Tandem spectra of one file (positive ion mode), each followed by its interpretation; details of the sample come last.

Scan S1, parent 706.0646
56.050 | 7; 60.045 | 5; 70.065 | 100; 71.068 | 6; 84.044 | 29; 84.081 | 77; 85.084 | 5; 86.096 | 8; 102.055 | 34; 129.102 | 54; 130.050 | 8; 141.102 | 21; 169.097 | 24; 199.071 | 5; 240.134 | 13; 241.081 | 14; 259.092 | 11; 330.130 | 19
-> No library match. No formula scored well. Low-mass fragments fit 169.097 C8H13N2O2+, 141.102 C7H13N2O+, 130.050 C5H8NO3+, 102.055 C4H8NO2+, 86.096 C5H12N+, 84.081 C5H10N+, 84.044 C4H6NO+, 70.065 C4H8N+, 60.045 C2H6NO+, 56.050 C3H6N+. Commonly read as 84.081 (lysine or pipecolate immonium), 84.044 (glutamate or glutamine fragment), 70.065 (proline immonium), though other structures fit. Retention 198 s.

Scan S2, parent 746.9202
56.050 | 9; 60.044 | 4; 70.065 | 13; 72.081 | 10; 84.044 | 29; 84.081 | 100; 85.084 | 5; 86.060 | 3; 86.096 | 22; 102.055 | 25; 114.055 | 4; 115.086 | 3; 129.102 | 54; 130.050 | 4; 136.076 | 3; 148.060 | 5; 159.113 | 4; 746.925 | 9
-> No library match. No formula scored well. Low-mass fragments fit 102.055 C4H8NO2+, 86.096 C5H12N+, 84.081 C5H10N+, 84.044 C4H6NO+, 72.081 C4H10N+, 70.065 C4H8N+, 56.050 C3H6N+. Commonly read as 86.096 (leucine or isoleucine immonium), 84.081 (lysine or pipecolate immonium), 84.044 (glutamate or glutamine fragment), though other structures fit. Retention 208 s.

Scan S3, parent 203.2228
55.055 | 4 <C4H7+ (C6H20N4 lost)>; 55.935 | 4; 58.065 | 13 <C3H8N+ (C7H19N3 lost)>; 72.081 | 9 <C4H10N+ (C6H17N3 lost)>; 84.081 | 35 <C5H10N+ (C5H17N3 lost)>; 86.096 | 74 <C5H12N+ (C5H15N3 lost)>; 97.101 | 7 <C7H13+ (C3H14N4 lost)>; 112.112 | 100; 117.980 | 5; 125.961 | 7; 129.138 | 69 <C7H17N2+ (C3H10N2 lost)>; 132.102 | 38; 139.924 | 5; 148.977 | 5; 157.133 | 9; 203.223 | 16 <C10H27N4+ (precursor)>
-> [M+H]+ of C10H26N4; best candidate, uncertain: Spermine, NCCCNCCCCNCCCN. Estimated probability 0.61. Retention 96 s.
Possible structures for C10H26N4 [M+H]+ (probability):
- 61% Spermine, NCCCNCCCCNCCCN
- 39% not listed

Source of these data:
Source: Mus musculus
MS platform: Q Exactive
Preparation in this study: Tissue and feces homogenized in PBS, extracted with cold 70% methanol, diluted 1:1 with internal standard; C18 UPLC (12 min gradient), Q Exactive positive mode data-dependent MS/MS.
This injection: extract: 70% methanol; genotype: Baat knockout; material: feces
Data set: BAAT knockout mouse metabolome
Keywords: Mouse, bile acid, BAAT
